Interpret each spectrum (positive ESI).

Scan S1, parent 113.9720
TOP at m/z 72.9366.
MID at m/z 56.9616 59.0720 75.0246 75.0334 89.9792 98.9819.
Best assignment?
Likely inorganic or metal-containing ion. Eluted at 17 s.

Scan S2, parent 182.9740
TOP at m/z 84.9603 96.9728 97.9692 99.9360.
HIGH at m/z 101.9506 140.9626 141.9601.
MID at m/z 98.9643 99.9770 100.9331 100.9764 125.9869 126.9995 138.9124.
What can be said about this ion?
Likely inorganic or metal-containing ion. Eluted at 23 s.

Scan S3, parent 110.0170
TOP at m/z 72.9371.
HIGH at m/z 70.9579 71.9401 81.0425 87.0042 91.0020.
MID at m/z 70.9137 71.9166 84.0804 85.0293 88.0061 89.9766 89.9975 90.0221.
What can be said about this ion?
Likely inorganic or metal-containing ion. This scan alone may not settle the call. Eluted at 24 s.

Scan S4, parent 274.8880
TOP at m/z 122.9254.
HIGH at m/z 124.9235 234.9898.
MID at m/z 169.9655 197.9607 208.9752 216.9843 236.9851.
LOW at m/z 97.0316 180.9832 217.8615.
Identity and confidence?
Likely inorganic or metal-containing ion. Eluted at 26 s.

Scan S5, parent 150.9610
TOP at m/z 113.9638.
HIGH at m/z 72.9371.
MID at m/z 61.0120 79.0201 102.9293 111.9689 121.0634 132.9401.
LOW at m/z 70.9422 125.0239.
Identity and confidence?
Likely inorganic or metal-containing ion. Eluted at 58 s.

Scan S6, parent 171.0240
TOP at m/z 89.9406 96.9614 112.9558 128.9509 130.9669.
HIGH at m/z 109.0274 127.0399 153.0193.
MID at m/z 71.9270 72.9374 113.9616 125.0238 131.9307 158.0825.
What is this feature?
Likely inorganic or metal-containing ion. Eluted at 59 s.

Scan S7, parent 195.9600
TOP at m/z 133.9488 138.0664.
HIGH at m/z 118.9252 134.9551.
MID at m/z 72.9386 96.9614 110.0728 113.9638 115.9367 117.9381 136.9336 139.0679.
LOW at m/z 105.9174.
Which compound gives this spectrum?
Likely inorganic or metal-containing ion. Eluted at 59 s.

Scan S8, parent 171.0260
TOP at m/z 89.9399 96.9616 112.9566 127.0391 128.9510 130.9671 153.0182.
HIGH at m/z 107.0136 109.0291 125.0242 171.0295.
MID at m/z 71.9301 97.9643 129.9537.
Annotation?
Likely inorganic or metal-containing ion. Eluted at 64 s.

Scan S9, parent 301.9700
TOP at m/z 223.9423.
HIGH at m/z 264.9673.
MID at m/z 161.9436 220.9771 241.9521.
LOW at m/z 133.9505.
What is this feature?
Likely inorganic or metal-containing ion. Eluted at 66 s.

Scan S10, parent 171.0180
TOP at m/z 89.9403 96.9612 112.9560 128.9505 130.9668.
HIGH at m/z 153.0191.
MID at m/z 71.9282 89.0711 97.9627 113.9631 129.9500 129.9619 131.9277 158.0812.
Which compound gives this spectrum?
Likely inorganic or metal-containing ion. Eluted at 71 s.

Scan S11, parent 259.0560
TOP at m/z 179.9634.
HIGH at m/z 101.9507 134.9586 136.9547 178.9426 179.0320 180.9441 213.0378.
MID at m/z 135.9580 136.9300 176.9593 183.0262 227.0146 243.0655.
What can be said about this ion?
Likely inorganic or metal-containing ion. Eluted at 74 s.

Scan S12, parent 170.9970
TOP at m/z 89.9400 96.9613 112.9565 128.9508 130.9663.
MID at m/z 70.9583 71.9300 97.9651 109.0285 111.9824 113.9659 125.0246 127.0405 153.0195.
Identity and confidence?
Likely inorganic or metal-containing ion. Eluted at 76 s.

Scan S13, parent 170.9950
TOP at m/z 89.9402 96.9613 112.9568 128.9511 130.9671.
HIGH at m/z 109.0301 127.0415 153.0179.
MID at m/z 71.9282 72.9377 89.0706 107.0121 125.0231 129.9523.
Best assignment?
Likely inorganic or metal-containing ion. Eluted at 77 s.

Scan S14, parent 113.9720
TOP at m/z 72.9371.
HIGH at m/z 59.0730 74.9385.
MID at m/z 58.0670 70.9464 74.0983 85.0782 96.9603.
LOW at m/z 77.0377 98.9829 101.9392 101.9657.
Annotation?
Likely inorganic or metal-containing ion. Eluted at 86 s.

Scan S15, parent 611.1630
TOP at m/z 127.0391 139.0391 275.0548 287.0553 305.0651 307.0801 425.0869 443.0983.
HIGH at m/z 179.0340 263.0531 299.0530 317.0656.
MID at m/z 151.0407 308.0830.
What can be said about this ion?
Mass differences fit C12H20O10 to 287.0553. Ion formula probably C27H31O16+. This scan alone may not settle the call. Eluted at 97 s.

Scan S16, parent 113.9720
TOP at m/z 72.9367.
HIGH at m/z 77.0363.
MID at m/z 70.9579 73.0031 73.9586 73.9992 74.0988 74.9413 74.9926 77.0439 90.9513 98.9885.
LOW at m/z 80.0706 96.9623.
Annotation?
Likely inorganic or metal-containing ion. This scan alone may not settle the call. Eluted at 111 s.

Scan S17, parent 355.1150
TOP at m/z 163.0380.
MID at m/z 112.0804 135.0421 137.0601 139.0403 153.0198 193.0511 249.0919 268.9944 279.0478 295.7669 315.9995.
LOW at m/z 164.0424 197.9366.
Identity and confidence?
Ion formula probably C20H19O6+. This scan alone may not settle the call. Eluted at 125 s.

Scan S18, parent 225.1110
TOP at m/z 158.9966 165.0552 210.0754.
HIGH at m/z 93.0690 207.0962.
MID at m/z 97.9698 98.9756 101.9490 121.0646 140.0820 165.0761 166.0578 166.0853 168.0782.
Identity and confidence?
Mass differences fit C5H8O4 to 93.0690. Fragments: 165.0552 C9H9O3+, 121.0646 C8H9O+, 93.0690 C7H9+. Likely formula C12H16O4 ([M+H]+, ion C12H17O4+). Eluted at 187 s.

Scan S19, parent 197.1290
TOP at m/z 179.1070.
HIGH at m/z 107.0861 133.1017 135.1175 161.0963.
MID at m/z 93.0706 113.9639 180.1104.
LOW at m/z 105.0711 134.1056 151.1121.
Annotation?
Ion formula probably C10H17N2O2+. Eluted at 198 s.

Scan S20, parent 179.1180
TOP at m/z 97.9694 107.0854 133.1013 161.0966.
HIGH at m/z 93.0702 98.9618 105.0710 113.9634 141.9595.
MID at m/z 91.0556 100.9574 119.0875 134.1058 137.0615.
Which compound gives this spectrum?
Fragments: 107.0854 C8H11+, 105.0710 C8H9+. The ion is C10H15N2O+. Eluted at 198 s.

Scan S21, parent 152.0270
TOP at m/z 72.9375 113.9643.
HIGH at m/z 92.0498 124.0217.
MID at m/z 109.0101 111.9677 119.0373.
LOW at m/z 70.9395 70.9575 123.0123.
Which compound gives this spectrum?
Likely inorganic or metal-containing ion. Eluted at 224 s.

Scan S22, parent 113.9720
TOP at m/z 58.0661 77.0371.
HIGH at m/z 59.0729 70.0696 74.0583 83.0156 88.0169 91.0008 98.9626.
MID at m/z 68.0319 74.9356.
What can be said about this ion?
Likely inorganic or metal-containing ion. This scan alone may not settle the call. Eluted at 245 s.

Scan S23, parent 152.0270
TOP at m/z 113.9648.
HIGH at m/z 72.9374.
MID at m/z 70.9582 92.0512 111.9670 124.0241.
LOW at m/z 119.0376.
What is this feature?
Likely inorganic or metal-containing ion. Eluted at 257 s.

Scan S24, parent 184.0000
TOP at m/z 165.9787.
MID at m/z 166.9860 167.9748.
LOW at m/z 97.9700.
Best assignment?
Likely inorganic or metal-containing ion. Eluted at 263 s.

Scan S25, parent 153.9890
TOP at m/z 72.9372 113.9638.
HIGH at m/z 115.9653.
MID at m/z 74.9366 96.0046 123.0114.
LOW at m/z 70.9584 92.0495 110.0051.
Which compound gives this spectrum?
Likely inorganic or metal-containing ion. Eluted at 299 s.

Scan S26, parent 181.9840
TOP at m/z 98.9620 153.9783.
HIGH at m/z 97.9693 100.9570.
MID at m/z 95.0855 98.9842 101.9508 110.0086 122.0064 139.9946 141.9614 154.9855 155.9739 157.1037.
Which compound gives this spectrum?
Likely inorganic or metal-containing ion. Eluted at 299 s.

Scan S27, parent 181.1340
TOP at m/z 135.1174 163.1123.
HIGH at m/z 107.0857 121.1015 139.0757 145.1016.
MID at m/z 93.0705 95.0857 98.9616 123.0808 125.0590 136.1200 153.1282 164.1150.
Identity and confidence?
Ion formula probably C10H17N2O+. Another ion of the same compound would help confirm this. Eluted at 311 s.

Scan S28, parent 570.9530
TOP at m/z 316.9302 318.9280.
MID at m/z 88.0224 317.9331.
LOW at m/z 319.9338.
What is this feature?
Likely inorganic or metal-containing ion. Eluted at 356 s.

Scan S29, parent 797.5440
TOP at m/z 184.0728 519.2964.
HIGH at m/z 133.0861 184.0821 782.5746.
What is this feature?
Assigned ions: 184.0821 C5H14NO6+, 184.0728 C5H15NO4P+. Ion formula probably C43H78N2O9P+. Eluted at 470 s.
Ranked candidates for C43H77N2O9P [M+H]+: CCCC=CCCCCCCCCC=CC(O)C(COP(=O)([O-])OCC[N+](C)(C)C)NC(=O)CCCC=CCC1C(=O)CC(O)C1C=CC(O)CCCCC 0.09; CCCC=CCCCCCCCCC=CC(O)C(COP(=O)([O-])OCC[N+](C)(C)C)NC(=O)CCCC=CCC1C(O)CC(=O)C1C=CC(O)CCCCC 0.04; none of these 0.87

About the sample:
Species: Camellia sinensis
Study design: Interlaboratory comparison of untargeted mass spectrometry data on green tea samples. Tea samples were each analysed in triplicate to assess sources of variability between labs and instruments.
Run details: material: green tea
Title: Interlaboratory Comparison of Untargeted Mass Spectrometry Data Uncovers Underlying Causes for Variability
